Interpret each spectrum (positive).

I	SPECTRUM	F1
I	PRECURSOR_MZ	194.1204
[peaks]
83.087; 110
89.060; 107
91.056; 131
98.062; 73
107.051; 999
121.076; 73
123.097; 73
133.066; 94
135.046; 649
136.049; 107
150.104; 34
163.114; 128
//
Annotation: Losses from the precursor: C3H9N to 135.046. Tentative formulas, best first: C8H20NO2S+ (65% of fragment height). Retention 4.6 min.

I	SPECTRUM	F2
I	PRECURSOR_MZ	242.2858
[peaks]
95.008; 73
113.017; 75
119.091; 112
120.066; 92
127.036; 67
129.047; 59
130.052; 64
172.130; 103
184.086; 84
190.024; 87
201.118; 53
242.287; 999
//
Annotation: Tentative composition C16H36N+. This scan alone may not settle the call. Retention 4.2 min.

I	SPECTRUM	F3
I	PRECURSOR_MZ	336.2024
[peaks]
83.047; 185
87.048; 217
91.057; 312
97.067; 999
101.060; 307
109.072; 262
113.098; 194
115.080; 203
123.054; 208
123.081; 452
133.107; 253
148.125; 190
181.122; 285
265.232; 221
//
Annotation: Unassigned. Retention 2.4 min.

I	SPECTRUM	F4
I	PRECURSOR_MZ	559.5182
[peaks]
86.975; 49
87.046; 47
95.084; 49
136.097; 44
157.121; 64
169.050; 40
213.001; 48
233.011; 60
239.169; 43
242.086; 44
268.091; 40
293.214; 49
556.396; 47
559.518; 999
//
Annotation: Composition C34H68N2NaO2+; not identified further. This ion alone may not settle the call. Retention 6.3 min.

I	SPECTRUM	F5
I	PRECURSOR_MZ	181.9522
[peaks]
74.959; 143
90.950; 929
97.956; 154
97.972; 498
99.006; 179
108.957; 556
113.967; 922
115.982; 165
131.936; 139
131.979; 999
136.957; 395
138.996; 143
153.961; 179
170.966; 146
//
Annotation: Reads as inorganic or metal-containing ion. This scan alone may not settle the call. Retention 1.9 min.

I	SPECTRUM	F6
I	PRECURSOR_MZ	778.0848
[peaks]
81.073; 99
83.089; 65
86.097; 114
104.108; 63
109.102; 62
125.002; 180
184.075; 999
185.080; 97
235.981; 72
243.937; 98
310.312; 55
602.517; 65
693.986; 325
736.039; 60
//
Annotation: No annotation. Retention 4.7 min.

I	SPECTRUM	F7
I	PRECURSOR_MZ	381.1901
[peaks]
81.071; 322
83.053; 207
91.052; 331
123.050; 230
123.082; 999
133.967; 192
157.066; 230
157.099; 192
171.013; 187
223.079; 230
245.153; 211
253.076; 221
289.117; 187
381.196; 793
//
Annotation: Unknown. Retention 2.6 min.

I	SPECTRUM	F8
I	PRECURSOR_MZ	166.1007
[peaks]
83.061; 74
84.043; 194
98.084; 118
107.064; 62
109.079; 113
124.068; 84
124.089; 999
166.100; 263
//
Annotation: Losses from the precursor: C2H2O to 124.089. Retention 6.4 min.

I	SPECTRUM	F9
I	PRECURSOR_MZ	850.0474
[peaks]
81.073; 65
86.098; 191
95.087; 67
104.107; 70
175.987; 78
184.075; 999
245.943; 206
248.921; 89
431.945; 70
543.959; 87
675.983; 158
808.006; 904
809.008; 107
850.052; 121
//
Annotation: Losses from the precursor: C3H6 to 808.006. Retention 4.2 min.

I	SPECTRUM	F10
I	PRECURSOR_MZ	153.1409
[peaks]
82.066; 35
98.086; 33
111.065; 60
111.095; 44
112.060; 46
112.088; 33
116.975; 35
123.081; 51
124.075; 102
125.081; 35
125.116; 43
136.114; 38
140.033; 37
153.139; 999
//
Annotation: Losses from the precursor: NH3 to 136.114. Retention 6.3 min.

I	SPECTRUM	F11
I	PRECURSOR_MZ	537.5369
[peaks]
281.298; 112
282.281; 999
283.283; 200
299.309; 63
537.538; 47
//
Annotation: [M+H]+ of C34H68N2O2; a weak lead is N-[2-(hexadecanoylamino)ethyl]hexadecanamide, CCCCCCCCCCCCCCCC(=O)NCCNC(=O)CCCCCCCCCCCCCCC or something close to it. Retention 6.3 min.
Possible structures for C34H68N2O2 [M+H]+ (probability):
  N-[2-(hexadecanoylamino)ethyl]hexadecanamide, CCCCCCCCCCCCCCCC(=O)NCCNC(=O)CCCCCCCCCCCCCCC: 0.68
  other: 0.32
Annotated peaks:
  281.298 C18H37N2+
  282.281 C18H36NO+
  537.538 C34H69N2O2+ precursor

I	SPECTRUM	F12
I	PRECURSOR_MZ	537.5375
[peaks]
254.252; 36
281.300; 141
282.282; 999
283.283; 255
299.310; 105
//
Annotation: [M+H]+ of C34H68N2O2; a weak lead is N-[2-(hexadecanoylamino)ethyl]hexadecanamide, CCCCCCCCCCCCCCCC(=O)NCCNC(=O)CCCCCCCCCCCCCCC or something close to it. This scan alone may not settle the call. Retention 6.8 min.
Possible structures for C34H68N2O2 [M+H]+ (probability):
  N-[2-(hexadecanoylamino)ethyl]hexadecanamide, CCCCCCCCCCCCCCCC(=O)NCCNC(=O)CCCCCCCCCCCCCCC: 0.62
  other: 0.38
Annotated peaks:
  282.282 C18H36NO+

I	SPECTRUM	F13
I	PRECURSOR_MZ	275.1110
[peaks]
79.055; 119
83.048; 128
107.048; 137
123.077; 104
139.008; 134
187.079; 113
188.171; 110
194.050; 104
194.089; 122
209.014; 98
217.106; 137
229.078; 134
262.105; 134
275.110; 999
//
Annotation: No confident match or formula. Retention 2.3 min.

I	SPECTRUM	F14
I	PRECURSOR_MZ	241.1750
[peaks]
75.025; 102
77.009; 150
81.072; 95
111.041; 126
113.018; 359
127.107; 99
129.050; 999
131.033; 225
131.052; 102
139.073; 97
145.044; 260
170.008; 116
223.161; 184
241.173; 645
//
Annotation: No annotation. Retention 2.5 min.

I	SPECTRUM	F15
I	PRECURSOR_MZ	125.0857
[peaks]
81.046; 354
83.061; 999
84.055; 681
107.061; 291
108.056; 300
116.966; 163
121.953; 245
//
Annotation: No confident match or formula. Retention 5.6 min.

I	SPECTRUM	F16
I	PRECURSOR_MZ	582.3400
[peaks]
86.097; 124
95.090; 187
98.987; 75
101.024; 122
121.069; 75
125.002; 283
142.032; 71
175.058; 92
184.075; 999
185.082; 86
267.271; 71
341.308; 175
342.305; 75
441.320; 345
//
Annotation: Composition C27H53NO10P+; not identified further. Class: Glycerophospholipids. This scan alone may not settle the call. Retention 3.4 min.
Annotated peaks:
  86.097 C5H12N+
  101.024 C4H5O3+
  185.082 C9H13O4+
  267.271 C18H35O+
  441.320 C25H45O6+

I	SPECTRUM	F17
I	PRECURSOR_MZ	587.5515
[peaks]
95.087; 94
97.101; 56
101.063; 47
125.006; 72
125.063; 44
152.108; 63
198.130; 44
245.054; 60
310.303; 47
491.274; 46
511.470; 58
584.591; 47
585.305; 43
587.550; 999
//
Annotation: Composition C36H72N2NaO2+; not identified further. This ion alone may not settle the call. Retention 6.7 min.

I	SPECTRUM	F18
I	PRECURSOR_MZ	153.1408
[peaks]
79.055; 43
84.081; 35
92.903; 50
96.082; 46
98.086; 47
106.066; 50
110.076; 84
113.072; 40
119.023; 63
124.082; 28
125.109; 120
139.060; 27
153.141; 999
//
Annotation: Losses from the precursor: C2H4 to 125.109. Retention 6.8 min.

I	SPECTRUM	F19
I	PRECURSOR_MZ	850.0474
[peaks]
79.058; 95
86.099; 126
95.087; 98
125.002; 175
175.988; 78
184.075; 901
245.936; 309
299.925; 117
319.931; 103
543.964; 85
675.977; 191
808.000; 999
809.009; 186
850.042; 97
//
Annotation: Losses from the precursor: C3H6 to 808.000. Retention 5.8 min.

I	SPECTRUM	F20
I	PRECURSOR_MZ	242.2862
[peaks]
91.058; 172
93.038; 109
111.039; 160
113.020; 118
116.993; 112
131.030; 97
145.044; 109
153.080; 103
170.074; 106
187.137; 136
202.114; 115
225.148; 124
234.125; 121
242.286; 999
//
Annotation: Tentative composition C16H36N+. This scan alone may not settle the call. Some main peaks are unassigned, so the spectrum may be mixed. Retention 7.1 min.

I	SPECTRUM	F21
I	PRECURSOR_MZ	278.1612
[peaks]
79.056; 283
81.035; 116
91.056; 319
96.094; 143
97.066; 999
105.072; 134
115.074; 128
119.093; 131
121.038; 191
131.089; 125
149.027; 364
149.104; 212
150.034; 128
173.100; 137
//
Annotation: No annotation. Retention 2.4 min.

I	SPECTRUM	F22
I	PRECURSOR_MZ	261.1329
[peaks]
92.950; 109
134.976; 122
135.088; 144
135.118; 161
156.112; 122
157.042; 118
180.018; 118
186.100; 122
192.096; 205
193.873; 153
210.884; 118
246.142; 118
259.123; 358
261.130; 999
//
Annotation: Losses from the precursor: C2H5NO2 to 186.100. Retention 7.1 min.

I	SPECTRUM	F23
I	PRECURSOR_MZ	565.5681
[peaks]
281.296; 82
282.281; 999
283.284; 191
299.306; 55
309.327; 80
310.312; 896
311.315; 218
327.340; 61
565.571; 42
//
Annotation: [M+H]+ of C36H72N2O2; probably N-[2-(hexadecanoylamino)ethyl]octadecanamide, CCCCCCCCCCCCCCCCCC(=O)NCCNC(=O)CCCCCCCCCCCCCCC or a near isomer. Retention 6.7 min.
Possible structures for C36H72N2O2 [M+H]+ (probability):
  N-[2-(hexadecanoylamino)ethyl]octadecanamide, CCCCCCCCCCCCCCCCCC(=O)NCCNC(=O)CCCCCCCCCCCCCCC: 0.73
  other: 0.27
Annotated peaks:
  281.296 C18H37N2+
  282.281 C18H36NO+
  299.306 C18H39N2O+
  309.327 C20H41N2+
  310.312 C20H40NO+
  327.340 C20H43N2O+
  565.571 C36H73N2O2+ precursor

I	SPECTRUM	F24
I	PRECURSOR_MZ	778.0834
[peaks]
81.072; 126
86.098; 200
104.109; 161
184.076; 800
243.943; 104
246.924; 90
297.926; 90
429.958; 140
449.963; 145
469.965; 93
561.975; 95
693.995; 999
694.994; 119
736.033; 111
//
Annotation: Losses from the precursor: C3H6 to 736.033. Retention 6.0 min.

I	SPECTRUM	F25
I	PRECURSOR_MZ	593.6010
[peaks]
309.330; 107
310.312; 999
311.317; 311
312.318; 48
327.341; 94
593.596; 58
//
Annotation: [M+H]+ of C38H76N2O2; probably CCCCCCCCCCCCCCCCCC(=O)NCCNC(=O)CCCCCCCCCCCCCCCCC or a near isomer. Retention 7.1 min.
Possible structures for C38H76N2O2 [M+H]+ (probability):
  CCCCCCCCCCCCCCCCCC(=O)NCCNC(=O)CCCCCCCCCCCCCCCCC: 0.74
  other: 0.26
Annotated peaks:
  310.312 C20H40NO+
  593.596 C38H77N2O2+ precursor

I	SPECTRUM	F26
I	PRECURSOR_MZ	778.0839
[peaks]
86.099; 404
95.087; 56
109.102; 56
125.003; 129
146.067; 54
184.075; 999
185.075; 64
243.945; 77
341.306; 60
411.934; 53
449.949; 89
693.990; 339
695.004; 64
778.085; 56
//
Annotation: No confident match or formula. Retention 5.3 min.

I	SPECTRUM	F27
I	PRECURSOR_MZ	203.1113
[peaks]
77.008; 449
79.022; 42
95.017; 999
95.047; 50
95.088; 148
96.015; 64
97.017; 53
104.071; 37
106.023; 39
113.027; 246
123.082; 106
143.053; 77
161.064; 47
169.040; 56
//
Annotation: Tentative composition C10H19O2S+. The call may need more than this one scan. Retention 2.4 min.
Annotated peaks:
  79.022 C2H7OS+
  95.017 C2H7O2S+
  143.053 C7H11OS+ (loss of C3H8O)
  161.064 C7H13O2S+ (loss of C3H6)

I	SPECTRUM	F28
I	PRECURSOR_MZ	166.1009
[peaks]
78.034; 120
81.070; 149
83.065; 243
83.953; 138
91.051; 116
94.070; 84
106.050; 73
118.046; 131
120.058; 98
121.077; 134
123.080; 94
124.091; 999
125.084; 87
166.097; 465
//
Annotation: Losses from the precursor: C2H2O to 124.091. Retention 5.8 min.

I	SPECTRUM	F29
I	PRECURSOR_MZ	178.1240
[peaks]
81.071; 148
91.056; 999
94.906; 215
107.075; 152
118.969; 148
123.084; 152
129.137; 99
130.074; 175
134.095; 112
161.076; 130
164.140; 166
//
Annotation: Composition C11H16NO+; not identified further. This scan alone may not settle the call. Retention 5.0 min.

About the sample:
Listed for the study as a whole: Mus musculus, Trypanosoma cruzi
Instrument: maXis
Project: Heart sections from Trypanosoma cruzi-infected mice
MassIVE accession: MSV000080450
